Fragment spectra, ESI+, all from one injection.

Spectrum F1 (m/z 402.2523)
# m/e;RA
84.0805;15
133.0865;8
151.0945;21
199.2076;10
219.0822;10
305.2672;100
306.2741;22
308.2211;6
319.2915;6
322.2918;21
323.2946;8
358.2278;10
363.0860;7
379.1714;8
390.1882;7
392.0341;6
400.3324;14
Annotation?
Ion C17H40NO7S+, likely [M+NH4]+ of C17H36O7S; structure open. Class: Organic sulfuric acids and derivatives. Estimated probability 0.82. It comes off at 331 s.
Assigned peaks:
- 305.2672 C17H37O4+ (loss of H3NO3S)
- 219.0822 C13H15OS+ (loss of C4H25NO6)
- 133.0865 C6H13O3+
Chance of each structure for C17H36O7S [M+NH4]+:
- 47% 2-[2-(2-undecoxyethoxy)ethoxy]ethyl hydrogen sulfate, CCCCCCCCCCCOCCOCCOCCOS(=O)(=O)O
- 53% something else

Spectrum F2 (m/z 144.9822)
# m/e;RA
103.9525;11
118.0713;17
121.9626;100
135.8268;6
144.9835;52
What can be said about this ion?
Ion formula probably C5H2N2NaS+. A better scan would help confirm this. Some main peaks are unassigned, so the spectrum may be mixed. It comes off at 332 s.

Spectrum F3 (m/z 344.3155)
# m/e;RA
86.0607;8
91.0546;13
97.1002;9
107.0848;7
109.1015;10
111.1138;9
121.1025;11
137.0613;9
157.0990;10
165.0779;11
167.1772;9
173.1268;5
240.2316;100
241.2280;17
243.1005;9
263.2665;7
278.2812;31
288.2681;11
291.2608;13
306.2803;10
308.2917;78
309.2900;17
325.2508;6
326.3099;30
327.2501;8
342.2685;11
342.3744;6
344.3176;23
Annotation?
The ion is C20H42NO3+. It comes off at 334 s.

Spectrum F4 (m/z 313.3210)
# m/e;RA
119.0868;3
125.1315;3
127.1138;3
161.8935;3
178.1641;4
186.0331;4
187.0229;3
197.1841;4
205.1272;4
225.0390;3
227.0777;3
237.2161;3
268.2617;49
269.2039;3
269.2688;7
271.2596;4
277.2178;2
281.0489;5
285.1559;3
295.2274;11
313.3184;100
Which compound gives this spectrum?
Ion formula probably C19H41N2O+. Estimated probability 0.56. It comes off at 334 s.
Assigned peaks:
- 313.3184 precursor
- 268.2617 C17H34NO+ (loss of C2H7N)
- 125.1315 C9H17+ (loss of C10H24N2O)
Chance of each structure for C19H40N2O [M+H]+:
- 12% N-[3-(dimethylamino)propyl]tetradecanamide, CCCCCCCCCCCCCC(=O)NCCCN(C)C
- 6% N-[2-(dimethylamino)ethyl]pentadecanamide, CCCCCCCCCCCCCCC(=O)NCCN(C)C
- 82% something else

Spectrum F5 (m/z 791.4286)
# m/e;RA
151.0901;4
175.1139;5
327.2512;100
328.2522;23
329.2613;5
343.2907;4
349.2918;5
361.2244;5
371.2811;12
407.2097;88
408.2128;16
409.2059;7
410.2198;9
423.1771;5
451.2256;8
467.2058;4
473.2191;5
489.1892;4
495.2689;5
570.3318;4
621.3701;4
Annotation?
Ion formula probably C34H72NaO14S2+. Estimated probability 0.66. It comes off at 334 s.
Assigned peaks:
- 621.3701 C31H57O10S+ (loss of C3H15NaO4S)
- 473.2191 C20H41O8S2+
- 175.1139 C9H19OS+

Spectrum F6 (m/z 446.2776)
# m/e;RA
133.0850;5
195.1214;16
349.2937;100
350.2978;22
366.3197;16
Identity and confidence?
[M+NH4]+ of C19H40O8S; a weak lead is CCCCCCCCCCCOCCOCCOCCOCCOS(=O)(=O)O or something close to it. Class: Organic sulfuric acids and derivatives. Estimated probability 0.60. It comes off at 335 s.
Assigned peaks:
- 349.2937 C19H41O5+ (loss of H3NO3S)
- 133.0850 C6H13O3+
Chance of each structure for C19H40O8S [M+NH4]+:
- 60% CCCCCCCCCCCOCCOCCOCCOCCOS(=O)(=O)O
- 40% something else

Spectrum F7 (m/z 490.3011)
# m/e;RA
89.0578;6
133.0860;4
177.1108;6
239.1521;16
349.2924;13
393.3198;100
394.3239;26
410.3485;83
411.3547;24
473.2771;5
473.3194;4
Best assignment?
Ion C21H48NO9S+, likely [M+NH4]+ of C21H44O9S; structure open. It comes off at 339 s.

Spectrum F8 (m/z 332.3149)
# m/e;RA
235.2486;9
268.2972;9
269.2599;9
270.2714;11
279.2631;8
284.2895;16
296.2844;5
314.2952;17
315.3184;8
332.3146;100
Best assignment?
Ion formula probably C19H42NO3+. A better scan would help confirm this. It comes off at 340 s.

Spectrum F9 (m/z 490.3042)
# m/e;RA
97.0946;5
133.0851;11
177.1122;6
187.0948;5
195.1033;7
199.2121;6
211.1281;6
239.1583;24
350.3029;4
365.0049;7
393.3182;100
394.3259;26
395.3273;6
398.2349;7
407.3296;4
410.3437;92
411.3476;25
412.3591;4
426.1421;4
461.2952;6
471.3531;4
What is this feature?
The ion is C21H48NO9S+. A better scan would help confirm this. It comes off at 341 s.

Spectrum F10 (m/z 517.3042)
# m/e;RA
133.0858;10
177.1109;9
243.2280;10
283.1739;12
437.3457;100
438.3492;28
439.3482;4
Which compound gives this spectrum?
Ion C23H49O10S+, likely [M+H]+ of C23H48O10S; structure open. Class: Organic sulfuric acids and derivatives. Estimated probability 0.90. It comes off at 342 s.
Assigned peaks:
- 437.3457 C23H49O7+ (loss of SO3)
- 177.1109 C8H17O4+
- 133.0858 C6H13O3+
Chance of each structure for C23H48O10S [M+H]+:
- 18% CCCCCCCCCCCOCCOCCOCCOCCOCCOCCOS(=O)(=O)O (in silico)
- 82% something else

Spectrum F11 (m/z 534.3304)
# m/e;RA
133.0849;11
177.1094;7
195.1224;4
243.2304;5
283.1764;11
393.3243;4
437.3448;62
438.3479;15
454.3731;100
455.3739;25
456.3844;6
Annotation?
Ion C23H52NO10S+, likely [M+NH4]+ of C23H48O10S; structure open. It comes off at 342 s.

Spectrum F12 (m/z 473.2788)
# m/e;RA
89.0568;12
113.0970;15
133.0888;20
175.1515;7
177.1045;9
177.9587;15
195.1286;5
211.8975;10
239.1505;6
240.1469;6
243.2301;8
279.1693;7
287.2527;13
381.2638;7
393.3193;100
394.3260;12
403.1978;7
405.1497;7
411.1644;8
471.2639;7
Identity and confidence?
Ion formula probably C21H45O9S+. Another ion of the same compound would help confirm this. Estimated probability 0.77. It comes off at 343 s.
Assigned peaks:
- 403.1978 C16H35O9S+ (loss of C5H10)
- 393.3193 C21H45O6+ (loss of SO3)
- 381.2638 C19H41O5S+ (loss of C2H4O4)
- 243.2301 C15H31O2+
- 239.1505 C10H23O6+
- 175.1515 C10H23S+
- 113.0970 C7H13O+

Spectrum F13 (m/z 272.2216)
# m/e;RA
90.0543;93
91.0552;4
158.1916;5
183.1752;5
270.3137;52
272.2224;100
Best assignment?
Ion C15H30NO3+, likely [M+H]+ of C15H29NO3; structure open. Class: Carboxylic acids and derivatives. A better scan would help confirm this. Estimated probability 0.87. It comes off at 343 s.
Assigned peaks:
- 272.2224 precursor
- 183.1752 C12H23O+ (loss of C3H7NO2)
- 90.0543 C3H8NO2+ (loss of C12H22O)
Chance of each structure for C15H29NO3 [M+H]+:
- 14% N-Dodecanoyl-N-methylglycine, CCCCCCCCCCCC(=O)N(C)CC(=O)O
- 5% 2-(dodecanoylamino)propanoic acid, CCCCCCCCCCCC(=O)NC(C)C(=O)O
- 81% something else

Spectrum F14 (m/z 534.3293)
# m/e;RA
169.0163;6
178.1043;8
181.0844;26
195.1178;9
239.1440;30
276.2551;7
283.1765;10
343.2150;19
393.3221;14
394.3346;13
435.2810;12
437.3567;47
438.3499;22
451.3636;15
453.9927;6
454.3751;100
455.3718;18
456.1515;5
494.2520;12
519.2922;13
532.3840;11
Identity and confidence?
Ion formula probably C23H52NO10S+. A better scan would help confirm this. It comes off at 344 s.

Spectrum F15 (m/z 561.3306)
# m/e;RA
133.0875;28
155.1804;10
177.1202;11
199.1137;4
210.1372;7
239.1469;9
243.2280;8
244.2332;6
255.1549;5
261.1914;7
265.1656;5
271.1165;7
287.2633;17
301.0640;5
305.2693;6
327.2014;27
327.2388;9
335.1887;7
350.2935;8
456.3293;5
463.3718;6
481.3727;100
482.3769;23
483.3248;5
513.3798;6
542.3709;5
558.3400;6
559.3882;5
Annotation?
[M+H]+ of C25H52O11S; a weak lead is CCCCCCCCCCCOCCOCCOCCOCCOCCOCCOCCOS(=O)(=O)O or something close to it. Class: Organic sulfuric acids and derivatives. A better scan would help confirm this. Estimated probability 0.69. It comes off at 345 s.
Assigned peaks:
- 481.3727 C25H53O8+ (loss of SO3)
- 327.2014 C14H31O8+
- 305.2693 C17H37O4+
- 265.1656 C12H25O6+
- 199.1137 C11H19OS+
- 155.1804 C11H23+
Chance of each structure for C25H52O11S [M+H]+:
- 69% CCCCCCCCCCCOCCOCCOCCOCCOCCOCCOCCOS(=O)(=O)O
- 31% something else

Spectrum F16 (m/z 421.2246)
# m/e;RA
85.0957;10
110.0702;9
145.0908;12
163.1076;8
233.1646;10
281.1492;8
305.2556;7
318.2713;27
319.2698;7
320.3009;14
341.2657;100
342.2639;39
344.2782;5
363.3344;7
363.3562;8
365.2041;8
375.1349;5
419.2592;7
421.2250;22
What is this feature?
Ion formula probably C18H38NaO7S+. A better scan would help confirm this. It comes off at 349 s.

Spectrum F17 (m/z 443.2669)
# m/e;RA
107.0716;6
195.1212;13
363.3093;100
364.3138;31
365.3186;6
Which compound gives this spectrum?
[M+H]+ of C20H42O8S; a weak lead is CCCCCCCCCCCCOCCOCCOCCOCCOS(=O)(=O)O or something close to it. A better scan would help confirm this. Estimated probability 0.53. It comes off at 352 s.
Assigned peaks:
- 363.3093 C20H43O5+ (loss of SO3)
Chance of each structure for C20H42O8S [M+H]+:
- 53% CCCCCCCCCCCCOCCOCCOCCOCCOS(=O)(=O)O
- 47% something else

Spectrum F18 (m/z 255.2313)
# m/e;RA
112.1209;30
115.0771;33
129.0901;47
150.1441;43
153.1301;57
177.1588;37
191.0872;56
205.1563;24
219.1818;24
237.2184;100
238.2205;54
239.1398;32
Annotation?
The ion is C16H31O2+. Some main peaks are unassigned, so the spectrum may be mixed. It comes off at 352 s.

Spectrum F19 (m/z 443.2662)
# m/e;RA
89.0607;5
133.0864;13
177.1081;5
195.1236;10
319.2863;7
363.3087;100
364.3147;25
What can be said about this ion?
[M+H]+ of C20H42O8S; probably CCCCCCCCCCCCOCCOCCOCCOCCOS(=O)(=O)O or a near isomer. Class: Organic sulfuric acids and derivatives. Estimated probability 0.74. It comes off at 353 s.
Assigned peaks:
- 363.3087 C20H43O5+ (loss of SO3)
- 319.2863 C18H39O4+ (loss of C2H4O4S)
- 195.1236 C8H19O5+
- 133.0864 C6H13O3+
- 89.0607 C4H9O2+
Chance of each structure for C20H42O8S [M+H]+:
- 74% CCCCCCCCCCCCOCCOCCOCCOCCOS(=O)(=O)O
- 26% something else

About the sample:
Species: Homo sapiens
Mass spectrometer: maXis
Preparation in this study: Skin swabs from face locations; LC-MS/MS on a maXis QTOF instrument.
Run details: treatment: Colgate facial cleanser; material: facial skin swab; time: day 14, 0 hours after use
Study: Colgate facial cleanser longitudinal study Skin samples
Tags: Facial cleanser, skin, temporal
